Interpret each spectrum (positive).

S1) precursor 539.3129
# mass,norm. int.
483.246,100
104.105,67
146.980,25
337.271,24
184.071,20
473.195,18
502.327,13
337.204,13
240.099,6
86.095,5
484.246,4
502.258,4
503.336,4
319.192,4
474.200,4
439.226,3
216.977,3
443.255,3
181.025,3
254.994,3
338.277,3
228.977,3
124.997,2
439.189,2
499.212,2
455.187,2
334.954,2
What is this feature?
Precursor loses C4H8 to 483.246. Low-mass fragments fit 104.105 C5H14NO+. Commonly read as 104.105 (choline), though other structures fit. tR 382 s.

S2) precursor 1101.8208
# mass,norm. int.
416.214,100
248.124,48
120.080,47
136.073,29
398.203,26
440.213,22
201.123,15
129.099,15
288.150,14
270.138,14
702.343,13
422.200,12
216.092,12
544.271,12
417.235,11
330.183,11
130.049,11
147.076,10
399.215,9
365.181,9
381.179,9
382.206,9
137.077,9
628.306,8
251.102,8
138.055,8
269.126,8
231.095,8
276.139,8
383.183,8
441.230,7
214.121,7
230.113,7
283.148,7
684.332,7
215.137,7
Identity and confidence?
Low-mass fragments fit 130.049 C5H8NO3+, 120.080 C8H10N+. Commonly read as 120.080 (phenylalanine immonium), though other structures fit. tR 350 s.

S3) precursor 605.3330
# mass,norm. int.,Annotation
194.117,100,C11H16NO2+
299.139,34,
195.122,13,
300.142,9,
152.111,5,
319.207,3,
510.249,3,
292.977,2,
Which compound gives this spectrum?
Tentative composition C34H45N4O6+. This scan alone may not settle the call. tR 347 s.

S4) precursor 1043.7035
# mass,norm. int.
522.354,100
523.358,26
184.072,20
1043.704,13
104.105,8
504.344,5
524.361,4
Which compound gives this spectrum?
Ion formula C52H105N2O14P2+; adduct and structure open. Some main peaks are unassigned, so the spectrum may be mixed. tR 404 s.

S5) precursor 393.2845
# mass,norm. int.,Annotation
376.258,100,C21H34N3O3+ (NH3 lost)
377.262,24,
302.185,17,C19H26O3+•
293.185,15,C16H25N2O3+
209.129,9,
292.197,9,
218.127,5,C12H16N3O+
303.188,5,
358.250,4,
275.173,3,
378.263,3,
208.142,2,
Best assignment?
Tentatively CC(C)(C)C(=O)Nc1cc(NC(=O)C(C)(C)C)cc(NC(=O)C(C)(C)C)c1 (C21H33N3O3, [M+NH4]+). Likely class: Benzene and substituted derivatives. tR 329 s.
Ranked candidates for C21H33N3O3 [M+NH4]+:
CC(C)(C)C(=O)Nc1cc(NC(=O)C(C)(C)C)cc(NC(=O)C(C)(C)C)c1 67%
N-[3,5-bis(2-methylbutanoylamino)phenyl]-2-methylbutanamide, CCC(C)C(=O)Nc1cc(NC(=O)C(C)CC)cc(NC(=O)C(C)CC)c1 5%
something else 28%

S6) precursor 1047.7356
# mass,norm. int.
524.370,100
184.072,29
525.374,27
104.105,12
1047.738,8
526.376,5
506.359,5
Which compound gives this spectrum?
Ion formula C52H109N2O14P2+; adduct and structure open. Some main peaks are unassigned, so the spectrum may be mixed. tR 436 s.

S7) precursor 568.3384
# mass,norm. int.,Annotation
184.072,100,C5H15NO4P+
104.105,19,C5H14NO+
507.247,11,
185.075,7,
568.339,6,C30H51NO7P+ precursor
124.998,5,C2H6O4P+
508.250,4,
146.980,3,
550.328,3,
86.094,3,
258.111,2,
What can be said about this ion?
Likely the lipid LPC 22:6 (C30H50NO7P, [M+H]+). tR 380 s.

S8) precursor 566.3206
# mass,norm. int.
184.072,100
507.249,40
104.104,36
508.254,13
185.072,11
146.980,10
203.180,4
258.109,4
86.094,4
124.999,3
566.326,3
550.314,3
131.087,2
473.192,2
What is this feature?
Ion formula C28H50NNaO7P+; adduct and structure open. tR 383 s.

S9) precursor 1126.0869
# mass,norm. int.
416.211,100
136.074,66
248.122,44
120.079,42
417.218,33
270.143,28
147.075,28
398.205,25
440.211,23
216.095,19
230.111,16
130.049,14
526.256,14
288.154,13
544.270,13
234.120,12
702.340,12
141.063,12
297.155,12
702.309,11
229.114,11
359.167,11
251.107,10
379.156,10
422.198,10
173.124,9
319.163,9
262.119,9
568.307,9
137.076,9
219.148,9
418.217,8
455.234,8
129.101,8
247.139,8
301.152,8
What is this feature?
Low-mass fragments fit 147.075 C5H11N2O3+, 130.049 C5H8NO3+. tR 334 s.

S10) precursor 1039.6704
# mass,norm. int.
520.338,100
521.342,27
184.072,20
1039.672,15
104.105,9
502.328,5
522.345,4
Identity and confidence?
Tentative composition C52H101N2O14P2+. Some main peaks are unassigned, so the spectrum may be mixed. tR 380 s.

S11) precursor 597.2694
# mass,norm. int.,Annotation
311.137,100,C18H19N2O3+
297.122,94,C17H17N2O3+
597.267,79,C34H37N4O6+ precursor
298.132,22,C20H16N3+
312.139,21,
313.158,16,C23H21O+
299.137,15,C17H19N2O3+
285.120,8,C16H17N2O3+
465.234,7,C27H33N2O5+
283.141,7,C17H19N2O2+
227.116,7,C14H15N2O+
253.135,6,
225.106,4,C7H17N2O6+
279.111,4,C17H15N2O2+
537.256,4,
297.038,4,
270.129,4,
581.253,4,
237.101,4,
87.045,4,
253.094,3,
580.251,3,
437.181,3,
509.230,3,
451.211,3,
579.259,3,
195.088,3,
311.067,3,
271.105,3,
239.101,3,
521.228,3,
264.955,3,
535.232,3,
280.111,3,
314.159,3,
295.116,3,
What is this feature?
C34H37N4O6+; most likely C34H36N4O6 as [M+H]+. No structure assigned. Likely class: Tetrapyrroles and derivatives. tR 346 s.
Ranked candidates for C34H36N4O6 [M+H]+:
C=CC1=C(C)C(C=c2[nH]c(=Cc3[nH]c(C=C4NC(=O)C(C)=C4C=C)c(C)c3CCC(=O)O)c(CCC(=O)OC)c2C)=NC1=O (in silico) 5%
C=CC1=C(C)C(C=c2[nH]c(=Cc3[nH]c(C=C4NC(=O)C(C)=C4C=C)c(C)c3CCC(=O)OC)c(CCC(=O)O)c2C)=NC1=O (in silico) 5%
something else 90%

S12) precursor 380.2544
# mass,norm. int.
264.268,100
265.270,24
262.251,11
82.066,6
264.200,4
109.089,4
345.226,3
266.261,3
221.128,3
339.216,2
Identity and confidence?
Ion formula C18H39NO5P+; adduct and structure open. tR 350 s.

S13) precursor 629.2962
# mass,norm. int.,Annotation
313.152,100,C18H21N2O3+
314.159,26,C15H24NO6+
285.118,17,C11H17N4O5+
317.148,11,C17H21N2O4+
315.167,9,C18H23N2O3+
243.109,5,
286.124,5,
316.164,4,
255.111,4,C15H15N2O2+
315.132,3,
226.110,3,
239.117,2,
Identity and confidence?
Tentative composition C35H41N4O7+. Likely class: Tetrapyrroles and derivatives. tR 366 s.

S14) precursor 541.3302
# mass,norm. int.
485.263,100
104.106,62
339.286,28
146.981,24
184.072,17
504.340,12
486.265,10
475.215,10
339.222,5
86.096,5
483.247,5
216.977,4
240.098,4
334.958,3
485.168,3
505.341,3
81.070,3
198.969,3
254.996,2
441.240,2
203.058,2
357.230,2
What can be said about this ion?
Precursor loses C4H8 to 485.263. Low-mass fragments fit 104.106 C5H14NO+. Commonly read as 104.106 (choline), though other structures fit. tR 406 s.

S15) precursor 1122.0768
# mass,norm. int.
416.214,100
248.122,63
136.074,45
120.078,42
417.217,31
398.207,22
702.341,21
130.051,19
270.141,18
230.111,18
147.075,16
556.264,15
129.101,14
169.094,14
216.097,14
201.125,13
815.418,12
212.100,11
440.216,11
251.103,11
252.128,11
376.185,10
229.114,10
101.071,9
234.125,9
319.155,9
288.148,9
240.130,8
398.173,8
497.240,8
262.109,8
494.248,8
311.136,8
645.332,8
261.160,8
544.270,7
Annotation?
Low-mass fragments fit 147.075 C5H11N2O3+, 101.071 C4H9N2O+. tR 331 s.

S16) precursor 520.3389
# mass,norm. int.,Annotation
184.072,100,C5H15NO4P+
104.105,14,C5H14NO+
146.980,13,
313.271,12,C19H37O3+
520.337,6,C26H51NO7P+ precursor
459.246,6,
124.998,6,C2H6O4P+
185.074,5,
314.276,3,
502.326,3,
86.096,3,
258.108,2,
Identity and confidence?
Tentatively the lipid LPC 18:2 (C26H50NO7P, [M+H]+). tR 388 s.

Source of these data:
Sample origin: Homo sapiens
Mass spectrometer: maXis
Study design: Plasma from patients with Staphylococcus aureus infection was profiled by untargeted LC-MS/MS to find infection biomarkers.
Material: plasma
Title: S aureus infection biomarkers
Repository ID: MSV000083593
